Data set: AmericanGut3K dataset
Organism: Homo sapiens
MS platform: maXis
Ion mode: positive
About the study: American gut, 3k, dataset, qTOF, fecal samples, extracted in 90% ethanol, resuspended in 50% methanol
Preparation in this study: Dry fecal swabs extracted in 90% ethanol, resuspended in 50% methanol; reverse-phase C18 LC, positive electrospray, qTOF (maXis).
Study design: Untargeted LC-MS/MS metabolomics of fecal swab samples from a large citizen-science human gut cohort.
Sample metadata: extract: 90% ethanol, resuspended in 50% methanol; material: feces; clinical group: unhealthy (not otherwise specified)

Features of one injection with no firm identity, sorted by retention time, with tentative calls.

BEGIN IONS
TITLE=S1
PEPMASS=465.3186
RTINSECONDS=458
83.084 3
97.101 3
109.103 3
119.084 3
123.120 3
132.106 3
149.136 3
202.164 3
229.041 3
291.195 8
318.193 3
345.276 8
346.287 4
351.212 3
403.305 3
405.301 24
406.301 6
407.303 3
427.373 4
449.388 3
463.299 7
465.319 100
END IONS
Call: Best ion formula, uncertain: C25H46NaO6+.

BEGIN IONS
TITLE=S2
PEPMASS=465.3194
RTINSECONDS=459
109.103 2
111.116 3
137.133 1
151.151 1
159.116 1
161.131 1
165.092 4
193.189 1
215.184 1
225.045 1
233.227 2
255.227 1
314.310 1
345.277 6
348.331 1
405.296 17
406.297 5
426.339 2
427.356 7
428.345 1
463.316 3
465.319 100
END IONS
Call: Best ion formula, uncertain: C25H46NaO6+. This scan alone may not settle the call. Confidence 0.81.
Annotated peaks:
- 111.116 C8H15+
- 159.116 C12H15+
- 161.131 C12H17+
- 165.092 C10H13O2+
- 233.227 C17H29+
- 405.296 C23H42NaO4+ (C2H4O2 lost)
- 465.319 C25H46NaO6+ (precursor)

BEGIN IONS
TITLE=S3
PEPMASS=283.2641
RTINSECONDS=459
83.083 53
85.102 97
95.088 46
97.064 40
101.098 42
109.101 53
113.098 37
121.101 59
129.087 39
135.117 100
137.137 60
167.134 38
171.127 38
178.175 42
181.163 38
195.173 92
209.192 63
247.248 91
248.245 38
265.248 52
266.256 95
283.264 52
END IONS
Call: Ion formula C18H35O2+; adduct and structure open. Some main peaks are unassigned, so the spectrum may be mixed.

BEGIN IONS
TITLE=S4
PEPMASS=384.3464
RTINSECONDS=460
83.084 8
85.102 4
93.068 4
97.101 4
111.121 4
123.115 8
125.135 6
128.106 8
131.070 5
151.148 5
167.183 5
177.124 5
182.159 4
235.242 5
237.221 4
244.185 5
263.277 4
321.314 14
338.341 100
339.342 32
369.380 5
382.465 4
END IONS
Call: Likely formula C23H45NO3 ([M+H]+, ion C23H46NO3+). Confidence 0.81.
Possible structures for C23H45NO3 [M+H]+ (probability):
- 2-amino-8-oxotricosanoic acid, CCCCCCCCCCCCCCCC(=O)CCCCCC(N)C(=O)O: 13%
- not listed: 87%
Annotated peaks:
- 85.102 C6H13+
- 97.101 C7H13+
- 128.106 C7H14NO+
- 131.070 C6H11O3+
- 151.148 C11H19+
- 235.242 C17H31+ (C6H15NO3 lost)
- 237.221 C16H29O+ (C7H17NO2 lost)
- 321.314 C22H41O+ (CH5NO2 lost)
- 338.341 C22H44NO+ (CH2O2 lost)

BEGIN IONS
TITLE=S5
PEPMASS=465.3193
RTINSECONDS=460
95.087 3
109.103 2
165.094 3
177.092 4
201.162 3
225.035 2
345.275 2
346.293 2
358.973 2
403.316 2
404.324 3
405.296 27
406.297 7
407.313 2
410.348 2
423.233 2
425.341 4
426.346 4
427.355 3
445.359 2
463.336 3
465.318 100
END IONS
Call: Best ion formula, uncertain: C25H46NaO6+. This scan alone may not settle the call. Confidence 0.81.
Annotated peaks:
- 177.092 C11H13O2+
- 225.035 C8H10NaO6+
- 345.275 C21H38NaO2+ (C4H8O4 lost)
- 403.316 C24H44NaO3+ (CH2O3 lost)
- 405.296 C23H42NaO4+ (C2H4O2 lost)
- 465.318 C25H46NaO6+ (precursor)

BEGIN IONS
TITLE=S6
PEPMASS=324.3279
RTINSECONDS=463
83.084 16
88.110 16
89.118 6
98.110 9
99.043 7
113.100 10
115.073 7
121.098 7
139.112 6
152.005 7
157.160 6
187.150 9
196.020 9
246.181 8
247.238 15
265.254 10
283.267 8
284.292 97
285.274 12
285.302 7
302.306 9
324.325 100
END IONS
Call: Ion formula C21H42NO+; adduct and structure open. This scan alone may not settle the call.

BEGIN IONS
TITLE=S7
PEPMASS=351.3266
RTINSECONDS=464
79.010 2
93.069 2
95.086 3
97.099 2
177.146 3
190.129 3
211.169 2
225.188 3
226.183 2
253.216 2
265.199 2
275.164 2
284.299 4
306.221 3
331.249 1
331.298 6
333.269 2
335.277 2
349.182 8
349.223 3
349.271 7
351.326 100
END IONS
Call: By mass alone: 95.086 C7H11+, 93.069 C7H9+.

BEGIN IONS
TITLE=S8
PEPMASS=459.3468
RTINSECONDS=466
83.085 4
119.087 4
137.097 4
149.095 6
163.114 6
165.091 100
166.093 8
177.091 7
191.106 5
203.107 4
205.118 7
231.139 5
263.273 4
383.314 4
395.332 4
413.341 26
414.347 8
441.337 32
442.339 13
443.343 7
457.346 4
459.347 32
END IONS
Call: Likely formula C29H46O4 ([M+H]+, ion C29H47O4+). Class: Prenol lipids. Confidence 0.86.
Annotated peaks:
- 165.091 C10H13O2+
- 177.091 C11H13O2+
- 191.106 C12H15O2+
- 203.107 C13H15O2+
- 383.314 C23H43O4+ (C6H4 lost)
- 413.341 C28H45O2+ (CH2O2 lost)
- 441.337 C29H45O3+ (H2O lost)

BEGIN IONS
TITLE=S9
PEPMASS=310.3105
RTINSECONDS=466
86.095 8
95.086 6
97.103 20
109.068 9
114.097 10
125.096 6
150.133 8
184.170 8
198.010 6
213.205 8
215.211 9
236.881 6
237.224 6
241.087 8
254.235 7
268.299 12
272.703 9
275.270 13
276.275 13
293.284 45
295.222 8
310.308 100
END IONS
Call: Likely formula C20H39NO ([M+H]+, ion C20H40NO+).

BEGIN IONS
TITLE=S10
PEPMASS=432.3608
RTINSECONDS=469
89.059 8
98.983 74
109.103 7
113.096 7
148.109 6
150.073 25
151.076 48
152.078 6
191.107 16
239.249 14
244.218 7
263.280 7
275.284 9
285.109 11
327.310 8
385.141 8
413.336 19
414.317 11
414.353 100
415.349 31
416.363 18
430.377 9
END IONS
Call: Best ion formula, uncertain: C26H46N3O2+. This scan alone may not settle the call.

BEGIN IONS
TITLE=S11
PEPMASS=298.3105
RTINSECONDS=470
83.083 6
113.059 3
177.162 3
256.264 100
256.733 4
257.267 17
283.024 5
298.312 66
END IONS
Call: Ranked ion formulas (unconfirmed): C19H40NO+ 0.69. If right, neutral C19H39NO, [M+H]+. Neutral losses: C3H6 to 256.264.

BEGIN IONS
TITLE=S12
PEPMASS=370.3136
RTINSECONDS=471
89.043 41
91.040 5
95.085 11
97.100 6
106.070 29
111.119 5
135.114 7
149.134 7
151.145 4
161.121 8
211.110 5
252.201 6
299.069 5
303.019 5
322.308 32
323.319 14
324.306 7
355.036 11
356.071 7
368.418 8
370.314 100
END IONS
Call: Best ion formula, uncertain: C22H44NOS+. This scan alone may not settle the call.

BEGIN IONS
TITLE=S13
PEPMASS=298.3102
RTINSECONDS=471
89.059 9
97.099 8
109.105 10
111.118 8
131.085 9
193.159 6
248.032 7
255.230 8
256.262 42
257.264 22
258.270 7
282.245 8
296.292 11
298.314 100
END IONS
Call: Neutral losses: C3H6 to 256.262. By mass alone: 89.059 C4H9O2+.

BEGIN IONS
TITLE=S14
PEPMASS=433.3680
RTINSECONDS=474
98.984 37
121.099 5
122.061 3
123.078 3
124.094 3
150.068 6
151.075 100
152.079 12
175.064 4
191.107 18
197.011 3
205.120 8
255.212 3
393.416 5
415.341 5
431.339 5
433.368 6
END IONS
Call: Best ion formula, uncertain: C28H49O3+. Class: Prenol lipids. Confidence 0.60.
Possible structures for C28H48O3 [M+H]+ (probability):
- 13'-Hydroxy-gamma-tocopherol, Cc1c(O)cc2c(c1C)OC(C)(CCCC(C)CCCC(C)CCCC(C)CO)CC2: 12%
- not listed: 88%
Annotated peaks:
- 151.075 C9H11O2+
- 191.107 C12H15O2+
- 433.368 C28H49O3+ (precursor)

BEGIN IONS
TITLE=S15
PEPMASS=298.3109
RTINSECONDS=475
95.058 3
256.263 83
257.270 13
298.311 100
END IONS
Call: Likely formula C19H39NO ([M+H]+, ion C19H40NO+). This scan alone may not settle the call. Confidence 0.84.
Possible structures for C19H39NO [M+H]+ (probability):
- Hexadecanoic acid propylamide, CCCCCCCCCCCCCCCC(=O)NCCC: 24%
- Palmitoylisopropylamide, CCCCCCCCCCCCCCCC(=O)NC(C)C: 5%
- not listed: 71%
Annotated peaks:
- 256.263 C16H34NO+ (C3H6 lost)
- 298.311 C19H40NO+ (precursor)
